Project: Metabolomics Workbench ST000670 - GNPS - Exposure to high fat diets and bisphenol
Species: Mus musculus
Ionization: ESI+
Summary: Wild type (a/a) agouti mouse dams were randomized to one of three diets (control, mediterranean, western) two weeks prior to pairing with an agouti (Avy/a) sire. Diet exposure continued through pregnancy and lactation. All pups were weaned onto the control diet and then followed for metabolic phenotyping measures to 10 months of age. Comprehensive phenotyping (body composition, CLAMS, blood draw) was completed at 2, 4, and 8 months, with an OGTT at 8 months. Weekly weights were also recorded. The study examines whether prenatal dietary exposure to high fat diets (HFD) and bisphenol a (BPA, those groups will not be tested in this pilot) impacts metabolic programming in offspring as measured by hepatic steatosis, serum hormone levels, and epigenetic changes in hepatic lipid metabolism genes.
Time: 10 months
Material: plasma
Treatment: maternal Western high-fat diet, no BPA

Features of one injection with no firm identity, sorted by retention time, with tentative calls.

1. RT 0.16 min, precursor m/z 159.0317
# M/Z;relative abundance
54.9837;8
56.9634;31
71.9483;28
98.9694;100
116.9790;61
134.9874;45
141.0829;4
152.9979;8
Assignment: Reads as inorganic or metal-containing ion. (p = 0.80)

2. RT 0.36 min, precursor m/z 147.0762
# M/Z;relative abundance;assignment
56.0506;10;
56.0620;11;
56.0689;3;
84.0449;91;C4H6NO+ (loss of CH5NO2)
102.0544;9;C4H8NO2+ (loss of CH3NO)
104.9954;15;
105.9973;24;
130.0499;100;C5H8NO3+ (loss of NH3)
147.0752;48;C5H11N2O3+ precursor
Assignment: Likely Glutamine, NC(=O)CCC(N)C(=O)O (C5H10N2O3, [M+H]+). (p = 0.86).
Structure candidates for C5H10N2O3 [M+H]+, most likely first: 0.86 Glutamine, NC(=O)CCC(N)C(=O)O | 0.03 [(1R)-1,4-diamino-4-oxobutyl] formate, NC(=O)CCC(N)OC=O | 0.11 none of these

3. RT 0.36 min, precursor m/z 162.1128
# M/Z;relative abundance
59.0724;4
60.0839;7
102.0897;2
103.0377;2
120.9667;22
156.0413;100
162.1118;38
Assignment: Best ion formula, uncertain: C7H16NO3+. A better scan would help confirm this. Much of the strong signal is not assigned to this ion.

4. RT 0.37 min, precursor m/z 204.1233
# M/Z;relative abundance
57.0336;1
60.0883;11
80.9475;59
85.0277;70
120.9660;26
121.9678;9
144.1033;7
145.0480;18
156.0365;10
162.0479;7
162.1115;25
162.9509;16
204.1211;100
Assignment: The ion is C9H18NO4+.

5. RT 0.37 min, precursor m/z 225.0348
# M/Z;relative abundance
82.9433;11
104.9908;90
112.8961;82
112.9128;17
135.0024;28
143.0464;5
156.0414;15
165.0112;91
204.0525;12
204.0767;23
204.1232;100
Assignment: Reads as inorganic or metal-containing ion. A better scan would help confirm this. (p = 0.73)

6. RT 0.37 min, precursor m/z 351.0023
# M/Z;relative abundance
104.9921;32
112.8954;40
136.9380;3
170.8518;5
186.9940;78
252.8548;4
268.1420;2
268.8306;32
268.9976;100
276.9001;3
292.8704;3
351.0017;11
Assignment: Reads as salt cluster ion (C8H12O8Na5+). (p = 0.88)

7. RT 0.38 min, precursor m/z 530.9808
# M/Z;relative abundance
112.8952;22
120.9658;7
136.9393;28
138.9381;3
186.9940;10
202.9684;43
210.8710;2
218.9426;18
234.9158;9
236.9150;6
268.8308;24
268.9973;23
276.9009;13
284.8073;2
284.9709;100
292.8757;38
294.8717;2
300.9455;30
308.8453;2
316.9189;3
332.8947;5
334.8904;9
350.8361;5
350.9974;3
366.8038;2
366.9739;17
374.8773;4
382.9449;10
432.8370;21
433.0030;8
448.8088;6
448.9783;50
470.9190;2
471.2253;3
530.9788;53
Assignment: Reads as inorganic or metal-containing ion. (p = 0.80)

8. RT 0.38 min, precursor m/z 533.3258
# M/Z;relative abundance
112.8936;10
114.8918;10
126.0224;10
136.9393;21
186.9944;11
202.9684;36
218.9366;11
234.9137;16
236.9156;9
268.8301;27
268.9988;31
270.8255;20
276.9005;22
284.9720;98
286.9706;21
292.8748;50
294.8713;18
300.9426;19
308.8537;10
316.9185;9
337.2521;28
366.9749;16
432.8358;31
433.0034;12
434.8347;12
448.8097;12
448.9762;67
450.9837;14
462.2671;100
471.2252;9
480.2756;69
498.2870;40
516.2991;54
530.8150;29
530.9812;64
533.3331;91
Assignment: Neutral losses: NH3 to 516.2991, H2O + NH3 to 498.2870. Formula: undetermined. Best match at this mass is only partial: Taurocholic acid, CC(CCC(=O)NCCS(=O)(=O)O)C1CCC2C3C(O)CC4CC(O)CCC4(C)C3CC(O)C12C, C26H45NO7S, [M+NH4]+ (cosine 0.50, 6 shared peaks).

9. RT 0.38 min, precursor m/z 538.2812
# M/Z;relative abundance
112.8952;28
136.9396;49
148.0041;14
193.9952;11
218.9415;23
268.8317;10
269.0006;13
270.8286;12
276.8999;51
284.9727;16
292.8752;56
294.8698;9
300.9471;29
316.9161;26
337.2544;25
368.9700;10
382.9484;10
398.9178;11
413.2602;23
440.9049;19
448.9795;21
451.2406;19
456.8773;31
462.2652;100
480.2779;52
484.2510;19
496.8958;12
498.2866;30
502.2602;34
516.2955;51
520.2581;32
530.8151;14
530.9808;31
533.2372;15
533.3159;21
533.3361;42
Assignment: Neutral losses: 2 H2O to 502.2602, 3 H2O to 484.2510. Formula: undetermined. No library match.

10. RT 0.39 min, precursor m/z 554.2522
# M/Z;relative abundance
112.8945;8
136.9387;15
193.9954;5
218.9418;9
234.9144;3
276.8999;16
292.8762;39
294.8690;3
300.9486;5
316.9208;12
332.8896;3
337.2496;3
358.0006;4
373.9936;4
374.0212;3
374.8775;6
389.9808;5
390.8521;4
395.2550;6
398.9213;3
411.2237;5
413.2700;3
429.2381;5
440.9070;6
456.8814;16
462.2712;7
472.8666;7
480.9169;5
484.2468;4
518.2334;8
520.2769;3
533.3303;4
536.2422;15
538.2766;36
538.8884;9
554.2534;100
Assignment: Best ion formula, uncertain: C26H45KNO7S+. Another ion of the same compound would help confirm this. Much of the strong signal is not assigned to this ion.

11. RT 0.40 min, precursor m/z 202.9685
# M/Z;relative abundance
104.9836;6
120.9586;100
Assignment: Reads as inorganic or metal-containing ion. (p = 0.80)

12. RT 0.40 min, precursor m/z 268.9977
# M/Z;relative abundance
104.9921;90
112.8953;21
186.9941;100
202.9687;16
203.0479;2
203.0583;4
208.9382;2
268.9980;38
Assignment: Reads as salt cluster ion (C6H9O6Na4+). (p = 0.97)

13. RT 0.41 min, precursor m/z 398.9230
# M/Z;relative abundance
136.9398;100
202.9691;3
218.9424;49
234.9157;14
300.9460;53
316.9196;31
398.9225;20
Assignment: Reads as inorganic or metal-containing ion. (p = 0.80)

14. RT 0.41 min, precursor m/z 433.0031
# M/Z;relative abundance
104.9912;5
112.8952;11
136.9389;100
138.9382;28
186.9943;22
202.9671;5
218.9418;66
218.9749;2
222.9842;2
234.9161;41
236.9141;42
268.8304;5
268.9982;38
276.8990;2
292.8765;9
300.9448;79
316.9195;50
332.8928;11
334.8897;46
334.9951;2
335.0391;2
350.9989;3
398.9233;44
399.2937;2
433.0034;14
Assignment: Reads as inorganic or metal-containing ion. (p = 0.80)

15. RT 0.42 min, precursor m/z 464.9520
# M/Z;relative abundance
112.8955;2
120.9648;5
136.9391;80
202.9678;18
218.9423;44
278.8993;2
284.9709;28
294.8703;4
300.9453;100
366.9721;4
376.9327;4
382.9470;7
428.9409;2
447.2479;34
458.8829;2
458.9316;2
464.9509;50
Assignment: Reads as inorganic or metal-containing ion. (p = 0.80)

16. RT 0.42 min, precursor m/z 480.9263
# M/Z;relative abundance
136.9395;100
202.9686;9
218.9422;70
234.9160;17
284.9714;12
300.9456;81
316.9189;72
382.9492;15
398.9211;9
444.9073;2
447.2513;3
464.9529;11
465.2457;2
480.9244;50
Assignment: Reads as inorganic or metal-containing ion. (p = 0.80)
